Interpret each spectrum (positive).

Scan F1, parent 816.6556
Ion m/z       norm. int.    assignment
81.0700       139           C6H9+
91.0551       62            C7H7+
93.0708       69            C7H9+
95.0855       144           C7H11+
109.1012      67            C8H13+
119.0855      74            C9H11+
121.1012      62            C9H13+
133.1011      67            C10H13+
245.2267      68            C18H29+
262.2526      495           C18H32N+
263.2601      119
280.2630      419           C18H34NO+
281.2666      81
298.2733      155           C18H36NO2+
356.3531      86            C22H46NO2+
618.5826      170           C40H76NO3+ (C6H14O7 lost)
619.5862      99
636.5926      999           C40H78NO4+ (C6H12O6 lost)
637.5961      491
638.5988      70
654.6044      241           C40H80NO5+ (C6H10O5 lost)
655.6077      130
Annotation: Ion C46H90NO10+, likely [M+H]+ of C46H89NO10; structure open. It comes off at 6.1 min.

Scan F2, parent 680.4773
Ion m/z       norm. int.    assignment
95.0856       148           C7H11+
151.0392      155
246.1124      157
260.1277      197
288.1226      716
306.1328      785
327.0779      192           C18H16O4P+
362.1963      223
383.1406      559           C22H24O4P+
439.2028      703           C26H32O4P+
440.2064      190
495.2660      999           C30H40O4P+ (C12H27N lost)
496.2687      318
551.3280      563           C34H48O4P+ (C8H19N lost)
551.5031      539           C38H65NO+•
552.3316      221
552.5053      228
607.3905      679           C38H56O4P+ (C4H11N lost)
608.3934      361
663.4547      368           C42H64O4P+ (NH3 lost)
664.4582      248           C42H65O4P+•
664.6223      153
Annotation: Ion formula probably C42H67NO4P+. A better scan would help confirm this. It comes off at 6.1 min.

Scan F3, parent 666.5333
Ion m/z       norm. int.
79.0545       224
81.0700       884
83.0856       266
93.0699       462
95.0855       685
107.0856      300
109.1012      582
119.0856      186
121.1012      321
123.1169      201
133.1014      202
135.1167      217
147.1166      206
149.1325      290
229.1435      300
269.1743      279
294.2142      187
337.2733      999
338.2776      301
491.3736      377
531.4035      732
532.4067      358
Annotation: By mass alone: 149.1325 C11H17+, 147.1166 C11H15+, 135.1167 C10H15+, 133.1014 C10H13+, 123.1169 C9H15+, 121.1012 C9H13+, 119.0856 C9H11+, 109.1012 C8H13+, 107.0856 C8H11+, 95.0855 C7H11+, 93.0699 C7H9+, 83.0856 C6H11+, 81.0700 C6H9+, 79.0545 C6H7+. Formula: undetermined. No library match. It comes off at 6.1 min.

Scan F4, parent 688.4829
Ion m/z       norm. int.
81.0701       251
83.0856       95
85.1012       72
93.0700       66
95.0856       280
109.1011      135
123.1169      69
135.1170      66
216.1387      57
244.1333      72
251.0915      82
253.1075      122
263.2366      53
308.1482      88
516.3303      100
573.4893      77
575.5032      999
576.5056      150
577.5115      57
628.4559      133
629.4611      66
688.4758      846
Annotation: By mass alone: 135.1170 C10H15+, 123.1169 C9H15+, 109.1011 C8H13+, 95.0856 C7H11+, 93.0700 C7H9+, 85.1012 C6H13+, 83.0856 C6H11+, 81.0701 C6H9+. Formula: undetermined. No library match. It comes off at 6.1 min.

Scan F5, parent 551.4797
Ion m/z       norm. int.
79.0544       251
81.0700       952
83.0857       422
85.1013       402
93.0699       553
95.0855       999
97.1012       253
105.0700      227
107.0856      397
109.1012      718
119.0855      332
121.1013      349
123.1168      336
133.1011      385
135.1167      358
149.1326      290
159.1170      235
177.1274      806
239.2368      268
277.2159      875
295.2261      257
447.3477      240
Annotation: By mass alone: 159.1170 C12H15+, 149.1326 C11H17+, 135.1167 C10H15+, 133.1011 C10H13+, 123.1168 C9H15+, 121.1013 C9H13+, 119.0855 C9H11+, 109.1012 C8H13+, 107.0856 C8H11+, 105.0700 C8H9+, 97.1012 C7H13+, 95.0855 C7H11+, 93.0699 C7H9+, 85.1013 C6H13+, 83.0857 C6H11+, 81.0700 C6H9+, 79.0544 C6H7+. Formula candidates: C38H63O2+ (score 0.37, explains 93%); C33H63N2O4+ (score 0.11, explains 96%). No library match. It comes off at 6.1 min.

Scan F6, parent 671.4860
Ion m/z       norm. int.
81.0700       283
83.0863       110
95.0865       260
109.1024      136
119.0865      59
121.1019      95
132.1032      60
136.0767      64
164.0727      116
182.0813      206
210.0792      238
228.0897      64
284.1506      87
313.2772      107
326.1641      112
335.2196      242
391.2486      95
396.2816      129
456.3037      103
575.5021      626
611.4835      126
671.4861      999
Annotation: Ion formula probably C39H68NaO7+. A better scan would help confirm this. It comes off at 6.1 min.

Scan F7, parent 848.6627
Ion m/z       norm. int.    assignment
87.0446       13            C4H7O2+
89.0602       16
102.0686      41
117.0922      40
124.0812      18
133.0868      14
146.0950      21            C8H13NNa+
168.1079      18
184.0764      13            C12H10NO+
185.0442      17            C8H9O5+
190.1222      12            C12H16NO+
221.1414      12
291.9733      10
341.2266      13            C26H29+
369.2238      48
372.7929      11
387.2309      19
397.2176      10
415.2216      80
433.2326      82
482.3176      17
848.6588      999           C48H91NNaO9+ precursor
Annotation: Probably HexCer 42:2;O3, C48H91NO9, as [M+Na]+. This ion alone may not settle the call. It comes off at 6.1 min.

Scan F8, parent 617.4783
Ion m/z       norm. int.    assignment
81.0707       51            C6H9+
83.0861       17            C6H11+
93.0703       17            C7H9+
95.0861       21            C7H11+
107.0862      16            C8H11+
109.1020      35            C8H13+
119.0866      11            C9H11+
121.1025      16
125.0971      13            C8H13O+
131.0872      11
135.1181      13
145.1022      16            C11H13+
167.1083      10
185.1339      11
188.8302      13
221.1180      16            C13H17O3+
335.2193      126
336.2287      16
366.2075      11
394.0976      10
559.4438      11
617.4753      999           C36H66NaO6+ precursor
Annotation: Ion C36H66NaO6+, likely [M+Na]+ of C36H66O6; structure open. A better scan would help confirm this. It comes off at 6.2 min.

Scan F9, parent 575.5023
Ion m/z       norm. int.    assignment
79.0544       241           C6H7+
81.0701       962           C6H9+
83.0857       356           C6H11+
85.1012       196           C6H13+
91.0543       163           C7H7+
93.0699       356           C7H9+
95.0856       999           C7H11+
97.1012       228           C7H13+
107.0855      279           C8H11+
109.1012      594           C8H13+
119.0855      178           C9H11+
121.1012      350           C9H13+
123.1169      243           C9H15+
133.1012      198           C10H13+
135.1170      286           C10H15+
147.1166      126           C11H15+
149.1325      230           C11H17+
161.1328      144           C12H17+
265.2567      171
277.2160      423           C18H29O2+
447.3495      143           C28H47O4+ (C9H20 lost)
575.5029      799           C37H67O4+ precursor
Annotation: Ion C37H67O4+, likely [M+H-H2O]+ of C37H68O5; structure open. Likely class: Glycerolipids. It comes off at 6.2 min.

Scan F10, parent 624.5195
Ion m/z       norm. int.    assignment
81.0700       395           C6H9+
93.0699       223           C7H9+
95.0855       298           C7H11+
97.1012       189           C7H13+
99.0815       138           C6H11O+
107.0855      198           C8H11+
109.1013      216           C8H13+
121.1025      170
125.0961      196           C8H13O+
135.1185      161
149.1326      149           C11H17+
163.1141      145
165.1274      150           C11H17O+
192.1379      131           C12H18NO+
203.1306      232           C13H17NO+•
263.2367      159           C18H31O+
264.1231      364           C14H18NO4+
277.2157      999           C18H29O2+
278.2187      204
282.1331      286           C14H20NO5+
291.2307      190           C19H31O2+
309.2418      392           C19H33O3+
Annotation: Ion formula probably C37H70NO6+. It comes off at 6.2 min.

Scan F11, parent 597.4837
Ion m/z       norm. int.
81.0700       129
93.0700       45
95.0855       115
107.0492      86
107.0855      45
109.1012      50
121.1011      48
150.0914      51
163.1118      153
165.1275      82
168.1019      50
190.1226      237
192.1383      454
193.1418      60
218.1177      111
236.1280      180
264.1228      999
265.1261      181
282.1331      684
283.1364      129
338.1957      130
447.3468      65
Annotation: Ion formula probably C39H65O4+. A better scan would help confirm this. Much of the strong signal is not assigned to this ion. It comes off at 6.2 min.

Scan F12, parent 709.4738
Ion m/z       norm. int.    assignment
79.0544       101           C6H7+
81.0700       388           C6H9+
83.0856       93            C6H11+
93.0699       137           C7H9+
95.0855       403           C7H11+
107.0855      101           C8H11+
109.1012      197           C8H13+
121.1026      106
123.1168      120           C9H15+
133.1014      92            C10H13+
134.9818      999           CH5NaO4P+
169.0286      90
308.1484      138
337.2733      98
439.2038      100
495.2656      113
496.2709      91
575.5024      169
597.4857      698
598.4883      326
599.5025      824           C37H68NaO4+ (CH3O4P lost)
709.4802      214           C38H71NaO8P+ precursor
Annotation: Ion C38H71NaO8P+, likely [M+Na]+ of C38H71O8P; structure open. Likely class: Glycerophospholipids. It comes off at 6.2 min.
Ranked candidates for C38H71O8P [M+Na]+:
  CCCCCC=CCC=CCCCCCCCC(=O)OC(COC(=O)CCCCCCCCCCCCCCC)COP(=O)(O)OC (0.30)
  CCCC=CCC=CCCCCCCCC(=O)OC(COC(=O)CCCCCCCCCCCCCCCCC)COP(=O)(O)OC (0.07)
  something else (0.63)

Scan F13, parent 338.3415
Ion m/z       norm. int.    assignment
81.0700       439           C6H9+
83.0857       740           C6H11+
85.1013       185           C6H13+
93.0699       165           C7H9+
95.0855       462           C7H11+
97.0649       198           C6H9O+
97.1012       730           C7H13+
100.0757      224           C5H10NO+
107.0855      206           C8H11+
109.1012      320           C8H13+
111.0804      202           C7H11O+
111.1168      318           C8H15+
114.0914      252           C6H12NO+
121.1012      311           C9H13+
123.1168      160           C9H15+
125.0961      142           C8H13O+
135.1167      372           C10H15+
149.1325      259           C11H17+ (C11H27NO lost)
163.1481      147           C12H19+ (C10H25NO lost)
303.3038      321           C22H39+ (H2O + NH3 lost)
321.3149      425           C22H41O+ (NH3 lost)
338.3414      999           C22H44NO+ precursor
Annotation: Ion C22H44NO+, likely [M+H]+ of C22H43NO; structure open. Likely class: Fatty Acyls. It comes off at 6.2 min.

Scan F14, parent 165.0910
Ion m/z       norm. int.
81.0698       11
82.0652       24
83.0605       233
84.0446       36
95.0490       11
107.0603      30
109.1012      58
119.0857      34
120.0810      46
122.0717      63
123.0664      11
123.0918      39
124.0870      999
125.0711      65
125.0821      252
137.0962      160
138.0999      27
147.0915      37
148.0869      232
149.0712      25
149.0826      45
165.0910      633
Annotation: The ion is C10H13O2+. A better scan would help confirm this. It comes off at 6.2 min.

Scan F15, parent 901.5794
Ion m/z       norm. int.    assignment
475.2226      62            C28H31N2O5+
485.2330      180
486.2432      79            C34H32NO2+
503.2457      151
515.2446      222
516.2459      98
531.2386      694           C33H31N4O3+
532.2431      261
545.2284      116           C36H33O5+
546.2319      57
559.2349      277           C34H31N4O4+
560.2368      131
563.2667      599           C34H35N4O4+
564.2689      265
591.2607      999           C35H35N4O5+
592.2632      430
605.2402      175           C35H33N4O6+
606.2545      70
622.2845      87
623.2878      369           C36H39N4O6+
624.2858      137
901.5879      99            C56H77N4O6+ precursor
Annotation: Ion C56H77N4O6+, likely [M+H]+ of C56H76N4O6; structure open. It comes off at 6.2 min.
Ranked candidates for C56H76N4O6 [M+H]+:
  C=CC1=C(C)C2=NC1=CC1=NC(=CC3=C(C)C4=C(O)C(OC)(C(=O)OC)C(=C5NC(=C2)C(C)C5CCC(=O)OCC=C(C)CCCC(C)CCCC(C)CCCC(C)C)C4=N3)C(CC)=C1C (0.19)
  something else (0.81)

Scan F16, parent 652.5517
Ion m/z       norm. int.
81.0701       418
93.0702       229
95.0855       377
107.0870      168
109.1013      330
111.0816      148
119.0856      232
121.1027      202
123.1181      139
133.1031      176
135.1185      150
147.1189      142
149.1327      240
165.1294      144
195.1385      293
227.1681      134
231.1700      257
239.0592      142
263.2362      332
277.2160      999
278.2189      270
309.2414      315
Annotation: By mass alone: 149.1327 C11H17+, 119.0856 C9H11+, 111.0816 C7H11O+, 109.1013 C8H13+, 95.0855 C7H11+, 93.0702 C7H9+, 81.0701 C6H9+. Formula: undetermined. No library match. It comes off at 6.2 min.

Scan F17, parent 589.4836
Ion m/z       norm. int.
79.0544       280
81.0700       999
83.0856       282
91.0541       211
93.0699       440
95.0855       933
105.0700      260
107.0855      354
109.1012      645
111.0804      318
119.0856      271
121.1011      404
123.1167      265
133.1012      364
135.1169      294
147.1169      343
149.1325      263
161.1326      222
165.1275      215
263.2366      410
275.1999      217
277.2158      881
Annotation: Formula candidates: C37H65O5+ (score 0.67, explains 100%). If C37H65O5+: fragments: 277.2158 C18H29O2+, 275.1999 C18H27O2+, 263.2366 C18H31O+, 165.1275 C11H17O+, 161.1326 C12H17+, 149.1325 C11H17+, 147.1169 C11H15+, 135.1169 C10H15+, 133.1012 C10H13+, 123.1167 C9H15+, 121.1011 C9H13+, 119.0856 C9H11+, 111.0804 C7H11O+, 109.1012 C8H13+, 107.0855 C8H11+, 105.0700 C8H9+, 95.0855 C7H11+, 93.0699 C7H9+, 91.0541 C7H7+, 83.0856 C6H11+, 81.0700 C6H9+, 79.0544 C6H7+. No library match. It comes off at 6.2 min.

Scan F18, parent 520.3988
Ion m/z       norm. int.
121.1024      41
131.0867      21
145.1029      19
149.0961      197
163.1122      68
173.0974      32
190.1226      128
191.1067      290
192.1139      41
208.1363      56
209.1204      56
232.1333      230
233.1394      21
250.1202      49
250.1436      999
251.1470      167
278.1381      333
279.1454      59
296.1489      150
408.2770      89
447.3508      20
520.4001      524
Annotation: Formula candidates: C31H54NO5+ (score 0.73, explains 87%). If C31H54NO5+: fragments: 408.2770 C23H38NO5+, 296.1489 C15H22NO5+, 278.1381 C15H20NO4+, 250.1436 C14H20NO3+, 232.1333 C14H18NO2+, 191.1067 C12H15O2+, 190.1226 C12H16NO+, 163.1122 C11H15O+, 149.0961 C10H13O+. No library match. It comes off at 6.2 min.

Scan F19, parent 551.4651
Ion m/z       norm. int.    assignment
79.0544       153           C6H7+
81.0701       999           C6H9+
83.0857       356           C6H11+
85.1013       440           C6H13+
89.0598       372
93.0699       233           C7H9+
95.0856       766           C7H11+
97.1023       277           C7H13+
107.0856      160           C8H11+
109.1012      692           C8H13+
111.0819      159
119.0859      151           C9H11+
123.1170      235           C9H15+
133.0862      195
133.1029      212
149.1329      232           C11H17+
173.1177      399           C9H17O3+
177.1300      794
195.1383      164           C12H19O2+
239.2371      320           C16H31O+
277.2155      410           C18H29O2+
447.3466      210
Annotation: Ion formula probably C34H63O5+. It comes off at 6.3 min.

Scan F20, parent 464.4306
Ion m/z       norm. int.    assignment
83.0860       28
85.1014       177           C6H13+
86.1051       13
87.0448       11
89.0598       999
90.0639       38
97.1021       57            C7H13+
107.0715      61            C4H11O3+
111.1178      17
133.0860      483
134.0904      19
151.0965      73            C6H15O4+
177.1119      103
195.1227      354           C8H19O5+
196.1292      34
341.3475      10
424.4525      69
447.3503      51
447.4033      242           C26H55O5+ (NH3 lost)
448.3552      20
448.4172      108
Annotation: Tentatively 2-[2-[2-(2-octadecoxyethoxy)ethoxy]ethoxy]ethanol, CCCCCCCCCCCCCCCCCCOCCOCCOCCOCCO or a related isomer (C26H54O5, [M+NH4]+). Likely class: Organooxygen compounds. It comes off at 6.3 min.
Ranked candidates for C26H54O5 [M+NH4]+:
  2-[2-[2-(2-octadecoxyethoxy)ethoxy]ethoxy]ethanol, CCCCCCCCCCCCCCCCCCOCCOCCOCCOCCO (0.69)
  something else (0.31)

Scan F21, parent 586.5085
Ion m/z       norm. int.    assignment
81.0701       349           C6H9+
83.0857       111           C6H11+
93.0699       238           C7H9+
95.0856       157           C7H11+
107.0856      166           C8H11+
109.1012      534           C8H13+
111.0805      130           C7H11O+
119.0855      94            C9H11+
121.1011      122           C9H13+
133.1012      160           C10H13+
135.1169      155           C10H15+
149.1326      418           C11H17+
155.1067      346           C9H15O2+
159.1169      191           C12H15+
173.1174      999           C9H17O3+
174.1207      91
177.1274      147           C12H17O+
195.1380      865           C12H19O2+
196.1413      127
213.1486      286           C12H21O3+
277.2159      271           C18H29O2+
295.2261      161           C18H31O3+
Annotation: Ion formula probably C34H68NO6+. This spectrum alone may not be enough to confirm it. It comes off at 6.3 min.

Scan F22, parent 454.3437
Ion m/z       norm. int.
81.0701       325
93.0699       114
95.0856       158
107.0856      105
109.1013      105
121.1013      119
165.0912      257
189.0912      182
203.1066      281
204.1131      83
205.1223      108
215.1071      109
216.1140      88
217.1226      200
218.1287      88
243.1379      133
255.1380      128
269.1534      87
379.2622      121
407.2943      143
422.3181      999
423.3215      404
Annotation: Mass differences fit CH4O to 422.3181. By mass alone: 121.1013 C9H13+, 109.1013 C8H13+, 107.0856 C8H11+, 95.0856 C7H11+, 93.0699 C7H9+, 81.0701 C6H9+. Formula candidates: C28H44N3O2+ (score 0.11, explains 100%). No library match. It comes off at 6.3 min.

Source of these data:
Source: Zea mays
Acquired on: Q-Exactive
Preparation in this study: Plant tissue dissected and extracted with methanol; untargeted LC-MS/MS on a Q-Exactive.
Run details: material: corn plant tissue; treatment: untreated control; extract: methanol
Title: Corn-Bacillus Interaction V
Repository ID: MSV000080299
